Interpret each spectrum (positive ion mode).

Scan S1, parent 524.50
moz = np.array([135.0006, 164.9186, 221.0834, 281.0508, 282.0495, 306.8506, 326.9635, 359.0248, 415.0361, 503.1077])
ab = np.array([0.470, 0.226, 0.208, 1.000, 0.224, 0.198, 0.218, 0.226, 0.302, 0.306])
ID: Likely siloxane background ion. A better scan would help confirm this. Observed at 138 s.

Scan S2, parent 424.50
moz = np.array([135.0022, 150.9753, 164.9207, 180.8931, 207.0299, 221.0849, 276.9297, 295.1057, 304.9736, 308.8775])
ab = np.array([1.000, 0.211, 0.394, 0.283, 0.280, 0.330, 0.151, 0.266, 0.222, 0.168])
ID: Likely siloxane background ion. A better scan would help confirm this. Observed at 139 s.

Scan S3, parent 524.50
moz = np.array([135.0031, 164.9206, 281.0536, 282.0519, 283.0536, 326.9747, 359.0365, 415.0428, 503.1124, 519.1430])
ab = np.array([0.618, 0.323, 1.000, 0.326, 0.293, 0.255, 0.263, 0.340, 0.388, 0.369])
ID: Likely siloxane background ion. A better scan would help confirm this. Observed at 139 s.

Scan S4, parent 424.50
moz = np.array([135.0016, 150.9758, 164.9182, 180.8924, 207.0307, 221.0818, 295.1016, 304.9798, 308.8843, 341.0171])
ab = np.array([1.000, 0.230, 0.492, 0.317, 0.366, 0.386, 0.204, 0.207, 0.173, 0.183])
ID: Likely siloxane background ion. A better scan would help confirm this. Observed at 140 s.

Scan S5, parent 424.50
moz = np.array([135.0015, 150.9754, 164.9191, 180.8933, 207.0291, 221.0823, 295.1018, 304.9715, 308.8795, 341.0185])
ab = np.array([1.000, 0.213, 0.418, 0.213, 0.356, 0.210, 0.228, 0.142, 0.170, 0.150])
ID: Likely siloxane background ion. A better scan would help confirm this. Observed at 140 s.

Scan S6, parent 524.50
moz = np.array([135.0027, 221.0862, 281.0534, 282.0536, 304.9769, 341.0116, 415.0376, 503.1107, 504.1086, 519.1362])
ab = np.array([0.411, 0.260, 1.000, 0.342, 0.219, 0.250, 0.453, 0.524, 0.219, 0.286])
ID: Likely siloxane background ion. A better scan would help confirm this. Observed at 140 s.

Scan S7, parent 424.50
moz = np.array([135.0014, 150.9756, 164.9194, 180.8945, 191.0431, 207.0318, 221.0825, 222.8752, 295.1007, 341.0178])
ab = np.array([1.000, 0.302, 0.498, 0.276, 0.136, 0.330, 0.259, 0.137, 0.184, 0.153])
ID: Likely siloxane background ion. A better scan would help confirm this. Observed at 141 s.

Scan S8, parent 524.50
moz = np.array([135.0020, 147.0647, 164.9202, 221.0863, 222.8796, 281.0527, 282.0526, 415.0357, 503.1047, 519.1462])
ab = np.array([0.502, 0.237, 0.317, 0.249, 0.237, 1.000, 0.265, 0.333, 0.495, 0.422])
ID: Likely siloxane background ion. A better scan would help confirm this. Observed at 141 s.

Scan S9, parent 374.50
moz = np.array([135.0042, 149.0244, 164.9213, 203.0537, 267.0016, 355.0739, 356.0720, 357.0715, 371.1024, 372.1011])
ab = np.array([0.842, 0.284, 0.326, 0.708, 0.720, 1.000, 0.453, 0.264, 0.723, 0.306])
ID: Likely siloxane background ion. A better scan would help confirm this. Observed at 142 s.

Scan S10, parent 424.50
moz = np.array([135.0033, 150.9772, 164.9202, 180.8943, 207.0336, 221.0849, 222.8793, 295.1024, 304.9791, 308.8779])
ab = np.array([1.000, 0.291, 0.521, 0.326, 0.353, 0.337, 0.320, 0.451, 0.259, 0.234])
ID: Likely siloxane background ion. A better scan would help confirm this. Observed at 142 s.

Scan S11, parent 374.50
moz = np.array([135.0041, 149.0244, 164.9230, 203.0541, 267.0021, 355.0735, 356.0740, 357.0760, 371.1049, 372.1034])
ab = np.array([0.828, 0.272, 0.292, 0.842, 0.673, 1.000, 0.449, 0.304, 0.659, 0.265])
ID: Likely siloxane background ion. A better scan would help confirm this. Observed at 142 s.

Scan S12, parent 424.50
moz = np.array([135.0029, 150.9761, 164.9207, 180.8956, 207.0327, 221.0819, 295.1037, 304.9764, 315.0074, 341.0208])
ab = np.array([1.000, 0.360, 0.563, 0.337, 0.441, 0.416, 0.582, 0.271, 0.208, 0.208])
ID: Likely siloxane background ion. A better scan would help confirm this. Observed at 142 s.

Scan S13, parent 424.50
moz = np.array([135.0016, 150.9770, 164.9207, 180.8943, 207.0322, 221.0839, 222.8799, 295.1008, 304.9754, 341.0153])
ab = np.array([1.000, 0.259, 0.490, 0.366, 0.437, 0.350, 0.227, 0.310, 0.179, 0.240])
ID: Likely siloxane background ion. A better scan would help confirm this. Observed at 143 s.

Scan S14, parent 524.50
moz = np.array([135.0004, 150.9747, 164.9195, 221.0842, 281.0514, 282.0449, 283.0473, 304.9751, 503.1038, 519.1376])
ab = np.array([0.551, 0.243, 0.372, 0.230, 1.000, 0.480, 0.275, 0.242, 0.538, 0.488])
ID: Likely siloxane background ion. A better scan would help confirm this. Observed at 143 s.

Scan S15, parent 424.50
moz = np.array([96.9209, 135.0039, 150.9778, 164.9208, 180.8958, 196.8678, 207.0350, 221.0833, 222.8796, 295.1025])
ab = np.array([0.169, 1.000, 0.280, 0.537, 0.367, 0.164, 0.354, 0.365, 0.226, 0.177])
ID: Likely siloxane background ion. A better scan would help confirm this. Observed at 144 s.

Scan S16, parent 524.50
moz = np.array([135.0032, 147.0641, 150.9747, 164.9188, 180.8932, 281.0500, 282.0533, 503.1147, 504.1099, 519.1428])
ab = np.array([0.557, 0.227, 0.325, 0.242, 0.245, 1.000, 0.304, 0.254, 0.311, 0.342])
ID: Likely siloxane background ion. A better scan would help confirm this. Observed at 144 s.

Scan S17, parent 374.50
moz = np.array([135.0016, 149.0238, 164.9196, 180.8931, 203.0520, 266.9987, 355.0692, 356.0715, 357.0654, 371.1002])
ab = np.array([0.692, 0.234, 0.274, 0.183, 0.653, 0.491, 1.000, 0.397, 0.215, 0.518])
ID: Likely siloxane background ion. A better scan would help confirm this. Observed at 144 s.

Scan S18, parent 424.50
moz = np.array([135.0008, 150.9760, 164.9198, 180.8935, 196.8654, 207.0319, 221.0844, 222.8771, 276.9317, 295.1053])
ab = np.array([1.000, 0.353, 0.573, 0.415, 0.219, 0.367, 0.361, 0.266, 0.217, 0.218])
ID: Likely siloxane background ion. A better scan would help confirm this. Observed at 145 s.

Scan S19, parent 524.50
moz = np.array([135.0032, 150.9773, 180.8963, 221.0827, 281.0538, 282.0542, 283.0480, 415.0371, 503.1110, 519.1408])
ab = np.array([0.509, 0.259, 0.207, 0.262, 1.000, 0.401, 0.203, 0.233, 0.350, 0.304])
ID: Likely siloxane background ion. A better scan would help confirm this. Observed at 145 s.

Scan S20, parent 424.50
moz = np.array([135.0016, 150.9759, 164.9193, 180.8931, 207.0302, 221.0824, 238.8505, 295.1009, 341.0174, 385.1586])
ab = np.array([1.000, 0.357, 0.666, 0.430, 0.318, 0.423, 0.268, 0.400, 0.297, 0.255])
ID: Likely siloxane background ion. A better scan would help confirm this. Observed at 145 s.

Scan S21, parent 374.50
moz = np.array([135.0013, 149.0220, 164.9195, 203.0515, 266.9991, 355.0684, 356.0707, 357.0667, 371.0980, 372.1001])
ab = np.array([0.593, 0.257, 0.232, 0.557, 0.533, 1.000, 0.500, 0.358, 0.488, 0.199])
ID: Likely siloxane background ion. A better scan would help confirm this. Observed at 146 s.

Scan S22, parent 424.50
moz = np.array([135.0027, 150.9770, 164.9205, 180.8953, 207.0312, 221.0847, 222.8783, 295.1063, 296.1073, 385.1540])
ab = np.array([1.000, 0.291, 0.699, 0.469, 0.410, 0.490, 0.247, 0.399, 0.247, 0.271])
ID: Likely siloxane background ion. A better scan would help confirm this. Observed at 146 s.

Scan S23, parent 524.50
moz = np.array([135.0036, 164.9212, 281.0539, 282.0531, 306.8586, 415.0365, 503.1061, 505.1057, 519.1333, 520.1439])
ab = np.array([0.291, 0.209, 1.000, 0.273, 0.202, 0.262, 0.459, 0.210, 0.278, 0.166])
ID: Likely siloxane background ion. A better scan would help confirm this. Observed at 146 s.

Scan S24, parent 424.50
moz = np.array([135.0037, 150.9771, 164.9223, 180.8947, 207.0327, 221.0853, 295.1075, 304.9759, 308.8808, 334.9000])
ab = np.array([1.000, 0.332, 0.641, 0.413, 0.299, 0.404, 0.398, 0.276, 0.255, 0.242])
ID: Likely siloxane background ion. A better scan would help confirm this. Observed at 147 s.

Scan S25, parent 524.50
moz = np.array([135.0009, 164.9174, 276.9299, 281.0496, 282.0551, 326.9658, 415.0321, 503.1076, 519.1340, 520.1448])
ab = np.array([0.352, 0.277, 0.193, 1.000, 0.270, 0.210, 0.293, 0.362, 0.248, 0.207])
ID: Likely siloxane background ion. A better scan would help confirm this. Observed at 147 s.

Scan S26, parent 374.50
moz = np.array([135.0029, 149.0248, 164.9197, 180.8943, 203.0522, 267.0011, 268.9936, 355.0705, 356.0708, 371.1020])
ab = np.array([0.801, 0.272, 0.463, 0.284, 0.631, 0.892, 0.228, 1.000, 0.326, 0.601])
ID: Likely siloxane background ion. A better scan would help confirm this. Observed at 147 s.

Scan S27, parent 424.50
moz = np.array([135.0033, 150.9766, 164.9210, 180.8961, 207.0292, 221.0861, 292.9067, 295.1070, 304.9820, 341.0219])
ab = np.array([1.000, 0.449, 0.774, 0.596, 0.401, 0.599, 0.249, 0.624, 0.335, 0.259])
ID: Likely siloxane background ion. A better scan would help confirm this. Observed at 147 s.

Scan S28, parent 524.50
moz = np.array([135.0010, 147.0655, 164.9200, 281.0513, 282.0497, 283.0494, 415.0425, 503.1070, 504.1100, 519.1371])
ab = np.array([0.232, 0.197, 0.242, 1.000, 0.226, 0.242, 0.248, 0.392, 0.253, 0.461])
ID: Likely siloxane background ion. A better scan would help confirm this. Observed at 147 s.

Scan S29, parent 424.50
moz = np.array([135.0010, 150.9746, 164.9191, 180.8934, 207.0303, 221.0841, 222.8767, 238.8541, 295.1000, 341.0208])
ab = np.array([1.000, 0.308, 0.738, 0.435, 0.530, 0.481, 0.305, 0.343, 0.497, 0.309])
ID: Likely siloxane background ion. A better scan would help confirm this. Observed at 148 s.

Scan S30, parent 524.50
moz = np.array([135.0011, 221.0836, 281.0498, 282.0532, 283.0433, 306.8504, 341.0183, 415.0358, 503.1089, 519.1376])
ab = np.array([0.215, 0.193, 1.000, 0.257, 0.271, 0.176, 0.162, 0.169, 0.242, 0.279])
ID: Likely siloxane background ion. A better scan would help confirm this. Observed at 148 s.

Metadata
Source: Homo sapiens
Instrument: TripleTOF 5600+
Clinical group: NASH with hepatocellular carcinoma
Material: serum
Method: SWATH positive mode
Title: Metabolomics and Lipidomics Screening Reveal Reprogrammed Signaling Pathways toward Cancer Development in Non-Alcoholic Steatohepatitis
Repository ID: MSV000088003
